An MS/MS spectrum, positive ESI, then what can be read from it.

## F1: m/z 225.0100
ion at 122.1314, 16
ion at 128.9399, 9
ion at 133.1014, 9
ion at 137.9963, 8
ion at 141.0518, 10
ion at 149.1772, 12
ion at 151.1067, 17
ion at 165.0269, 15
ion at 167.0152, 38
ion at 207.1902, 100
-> No annotation. RT = 4.0 min

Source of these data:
Instrument: LTQ Velos ETD
Sample: method: LC-MS/MS lipidomics, positive mode; run type: blank
Project: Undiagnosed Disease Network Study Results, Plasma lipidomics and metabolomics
